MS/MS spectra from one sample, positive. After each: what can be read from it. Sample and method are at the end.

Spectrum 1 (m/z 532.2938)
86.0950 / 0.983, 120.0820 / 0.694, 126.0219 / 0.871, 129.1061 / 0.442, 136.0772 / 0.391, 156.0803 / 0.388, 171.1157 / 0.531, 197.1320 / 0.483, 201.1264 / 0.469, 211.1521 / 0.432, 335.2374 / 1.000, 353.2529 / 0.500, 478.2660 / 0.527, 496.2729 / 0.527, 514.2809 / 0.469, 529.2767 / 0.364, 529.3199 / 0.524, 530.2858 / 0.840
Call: Ion formula C26H46NO8S+; adduct and structure open. A better scan would help confirm this. Estimated probability 0.93. Retention 3.5 min.
Chance of each structure for C26H45NO8S [M+H]+: 12% CC(CCC(=O)NCCS(=O)(=O)O)C1CCC2C3C(O)CC4C(O)C(O)CCC4(C)C3CC(O)C12C | 10% CC(CCC(=O)NCCS(=O)(=O)O)C1CCC2(O)C3C(O)CC4CC(O)CC(O)C4(C)C3CCC12C | 3% CC(CCC(=O)NCCS(=O)(=O)O)C1CCC2C3C(O)C(O)C4CC(O)CCC4(C)C3CC(O)C12C (in silico) | 75% something else
Fragment ions: 120.0820: C8H10N+ | 126.0219: C2H8NO3S+ | 136.0772: C8H10NO+ | 156.0803: C11H10N+ | 197.1320: C15H17+ | 211.1521: C13H23S+ | 335.2374: C24H31O+ loss of C2H15NO7S | 478.2660: C26H40NO5S+ loss of 3 H2O | 496.2729: C26H42NO6S+ loss of 2 H2O

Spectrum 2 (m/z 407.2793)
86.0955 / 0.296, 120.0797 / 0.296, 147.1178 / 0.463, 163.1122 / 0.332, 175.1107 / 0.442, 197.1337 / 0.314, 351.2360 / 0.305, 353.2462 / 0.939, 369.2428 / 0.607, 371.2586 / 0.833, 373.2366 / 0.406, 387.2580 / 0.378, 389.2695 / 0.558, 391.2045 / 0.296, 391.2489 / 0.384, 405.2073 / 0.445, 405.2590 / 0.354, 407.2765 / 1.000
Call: Losses from the precursor: H2O to 389.2695, 2 H2O to 371.2586, 3 H2O to 353.2462. Low-mass fragments fit 86.0955 C5H12N+. Ranked ion formulas (unconfirmed): C19H39N2O7+ (77% of fragment height). Retention 3.6 min.

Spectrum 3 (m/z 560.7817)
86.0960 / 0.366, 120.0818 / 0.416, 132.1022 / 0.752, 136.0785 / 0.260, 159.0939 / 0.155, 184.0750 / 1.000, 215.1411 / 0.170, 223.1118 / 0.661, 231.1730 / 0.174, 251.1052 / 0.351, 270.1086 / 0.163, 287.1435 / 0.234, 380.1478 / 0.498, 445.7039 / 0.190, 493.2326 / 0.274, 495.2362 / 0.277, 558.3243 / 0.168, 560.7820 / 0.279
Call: Low-mass fragments fit 120.0818 C8H10N+, 86.0960 C5H12N+. Retention 3.6 min.

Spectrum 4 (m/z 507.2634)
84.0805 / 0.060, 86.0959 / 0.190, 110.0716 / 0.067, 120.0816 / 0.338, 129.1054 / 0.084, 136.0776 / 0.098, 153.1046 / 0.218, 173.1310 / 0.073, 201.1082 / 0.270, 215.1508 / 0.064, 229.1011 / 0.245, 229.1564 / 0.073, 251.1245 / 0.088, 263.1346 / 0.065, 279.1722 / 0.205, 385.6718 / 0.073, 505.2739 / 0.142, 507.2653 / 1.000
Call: Low-mass fragments fit 153.1046 C8H13N2O+, 86.0959 C5H12N+, 84.0805 C5H10N+. Retention 3.6 min.

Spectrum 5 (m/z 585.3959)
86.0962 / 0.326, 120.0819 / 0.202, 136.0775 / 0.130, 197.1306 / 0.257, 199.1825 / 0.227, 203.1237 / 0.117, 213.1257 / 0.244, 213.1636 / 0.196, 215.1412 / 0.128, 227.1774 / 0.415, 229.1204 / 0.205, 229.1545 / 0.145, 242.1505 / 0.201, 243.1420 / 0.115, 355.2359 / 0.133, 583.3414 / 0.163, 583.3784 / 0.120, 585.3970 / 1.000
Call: Low-mass fragments fit 120.0819 C8H10N+, 86.0962 C5H12N+. Retention 3.7 min.

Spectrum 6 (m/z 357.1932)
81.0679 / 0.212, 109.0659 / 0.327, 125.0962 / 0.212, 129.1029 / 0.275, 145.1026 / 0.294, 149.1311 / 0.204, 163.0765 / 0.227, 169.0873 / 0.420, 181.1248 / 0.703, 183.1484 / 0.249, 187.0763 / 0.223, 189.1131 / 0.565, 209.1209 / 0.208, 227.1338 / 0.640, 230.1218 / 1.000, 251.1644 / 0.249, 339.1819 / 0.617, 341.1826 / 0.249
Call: Losses from the precursor: H2O to 339.1819. Low-mass fragments fit 145.1026 C11H13+. Retention 3.9 min.

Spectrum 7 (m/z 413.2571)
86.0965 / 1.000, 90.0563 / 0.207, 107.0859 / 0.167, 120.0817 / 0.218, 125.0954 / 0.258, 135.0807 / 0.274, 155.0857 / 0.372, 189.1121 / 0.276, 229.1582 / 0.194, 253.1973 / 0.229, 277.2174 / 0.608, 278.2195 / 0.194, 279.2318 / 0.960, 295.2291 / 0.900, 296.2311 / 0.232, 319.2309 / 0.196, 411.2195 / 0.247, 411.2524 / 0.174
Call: Low-mass fragments fit 90.0563 C3H8NO2+, 86.0965 C5H12N+. Retention 4.0 min.

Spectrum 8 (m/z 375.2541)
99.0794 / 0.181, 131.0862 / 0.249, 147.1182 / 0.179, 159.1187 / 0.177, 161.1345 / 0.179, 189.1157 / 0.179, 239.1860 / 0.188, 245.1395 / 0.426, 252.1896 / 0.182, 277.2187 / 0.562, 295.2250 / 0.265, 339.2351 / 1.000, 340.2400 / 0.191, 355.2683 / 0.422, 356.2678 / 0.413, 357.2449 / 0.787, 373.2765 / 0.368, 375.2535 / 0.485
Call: Losses from the precursor: H2O to 357.2449, 2 H2O to 339.2351. Low-mass fragments fit 159.1187 C12H15+, 147.1182 C11H15+. Retention 4.0 min.

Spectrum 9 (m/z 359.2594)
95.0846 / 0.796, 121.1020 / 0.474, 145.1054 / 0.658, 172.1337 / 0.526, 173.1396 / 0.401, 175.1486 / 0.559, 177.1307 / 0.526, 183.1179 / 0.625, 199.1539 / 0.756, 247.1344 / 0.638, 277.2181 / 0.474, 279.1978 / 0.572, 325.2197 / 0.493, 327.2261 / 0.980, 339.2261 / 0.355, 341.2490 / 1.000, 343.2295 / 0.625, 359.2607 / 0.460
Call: Tentative composition C23H35O3+. Retention 4.4 min.

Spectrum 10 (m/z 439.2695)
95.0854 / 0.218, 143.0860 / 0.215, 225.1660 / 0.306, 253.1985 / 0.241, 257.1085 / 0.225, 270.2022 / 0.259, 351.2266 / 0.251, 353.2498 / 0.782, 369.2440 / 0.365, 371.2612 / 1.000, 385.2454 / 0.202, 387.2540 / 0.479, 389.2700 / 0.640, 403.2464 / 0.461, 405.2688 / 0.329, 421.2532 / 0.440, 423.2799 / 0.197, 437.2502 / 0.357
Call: Tentative composition C24H39O7+. Retention 4.5 min.

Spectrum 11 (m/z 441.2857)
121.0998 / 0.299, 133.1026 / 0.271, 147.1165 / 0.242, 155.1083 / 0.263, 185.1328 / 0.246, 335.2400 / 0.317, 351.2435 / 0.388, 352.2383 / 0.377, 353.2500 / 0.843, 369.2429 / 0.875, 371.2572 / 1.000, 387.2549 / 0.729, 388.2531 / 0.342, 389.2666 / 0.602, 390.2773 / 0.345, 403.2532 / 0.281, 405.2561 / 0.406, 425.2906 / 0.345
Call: Losses from the precursor: 3 H2O to 387.2549. Low-mass fragments fit 133.1026 C10H13+. Retention 4.7 min.

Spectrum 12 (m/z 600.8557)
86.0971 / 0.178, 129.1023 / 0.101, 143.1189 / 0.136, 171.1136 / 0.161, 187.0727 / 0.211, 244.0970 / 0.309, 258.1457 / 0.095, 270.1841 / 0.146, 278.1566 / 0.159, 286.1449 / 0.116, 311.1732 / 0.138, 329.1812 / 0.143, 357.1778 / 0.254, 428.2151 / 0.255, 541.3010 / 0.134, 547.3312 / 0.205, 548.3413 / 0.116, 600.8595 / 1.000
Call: Low-mass fragments fit 86.0971 C5H12N+. Retention 4.7 min.

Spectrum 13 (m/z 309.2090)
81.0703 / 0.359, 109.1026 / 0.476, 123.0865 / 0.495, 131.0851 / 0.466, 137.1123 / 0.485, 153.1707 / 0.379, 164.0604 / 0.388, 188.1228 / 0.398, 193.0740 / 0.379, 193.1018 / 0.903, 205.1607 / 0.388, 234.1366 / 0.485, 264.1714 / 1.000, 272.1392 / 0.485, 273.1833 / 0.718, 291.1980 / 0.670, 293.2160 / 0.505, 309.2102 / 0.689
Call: Tentative composition C18H29O4+. The call may need more than this one scan. Much of the strong signal is not assigned to this ion. Retention 5.1 min.

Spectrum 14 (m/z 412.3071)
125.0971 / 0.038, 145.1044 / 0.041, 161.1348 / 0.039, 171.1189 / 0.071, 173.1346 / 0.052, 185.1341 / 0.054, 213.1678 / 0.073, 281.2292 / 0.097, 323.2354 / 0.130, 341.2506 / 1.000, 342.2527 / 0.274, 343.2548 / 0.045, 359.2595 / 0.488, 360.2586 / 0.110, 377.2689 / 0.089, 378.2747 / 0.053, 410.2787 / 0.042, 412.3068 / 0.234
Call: [M+NH4]+ of C23H38O5; best candidate, uncertain: Norcholic acid, CC(CC(=O)O)C1CCC2C3C(O)CC4CC(O)CCC4(C)C3CC(O)C12C. Likely class: Steroids and steroid derivatives. Estimated probability 0.59. Retention 5.1 min.
Chance of each structure for C23H38O5 [M+NH4]+: 59% Norcholic acid, CC(CC(=O)O)C1CCC2C3C(O)CC4CC(O)CCC4(C)C3CC(O)C12C | 6% CC(CCC(=O)O)C1CCC2C1C(O)CC1C2C(O)CC2CC(O)CCC21C | 5% Noravicholic acid, CC(CC(=O)O)C1C(O)CC2C3C(O)CC4CC(O)CCC4(C)C3CCC21C | 30% something else
Fragment ions: 171.1189: C13H15+ | 173.1346: C13H17+ | 185.1341: C14H17+ | 281.2292: C21H29+ loss of C2H13NO5 | 341.2506: C23H33O2+ loss of H9NO3 | 359.2595: C23H35O3+ loss of 2 H2O + NH3 | 360.2586: C22H34NO3+ loss of CH8O2 | 377.2689: C23H37O4+ loss of H2O + NH3 | 412.3068: precursor

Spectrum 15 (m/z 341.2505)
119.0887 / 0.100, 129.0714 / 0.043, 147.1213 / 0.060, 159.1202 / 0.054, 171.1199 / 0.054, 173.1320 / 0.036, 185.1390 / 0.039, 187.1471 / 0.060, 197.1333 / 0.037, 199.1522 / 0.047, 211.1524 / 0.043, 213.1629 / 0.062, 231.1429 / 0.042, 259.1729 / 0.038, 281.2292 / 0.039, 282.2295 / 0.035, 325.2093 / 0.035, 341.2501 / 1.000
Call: Tentative composition C23H33O2+. Possibly formed in the source. Retention 5.1 min.

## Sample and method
Species: Mus musculus
Acquired on: maXis
Preparation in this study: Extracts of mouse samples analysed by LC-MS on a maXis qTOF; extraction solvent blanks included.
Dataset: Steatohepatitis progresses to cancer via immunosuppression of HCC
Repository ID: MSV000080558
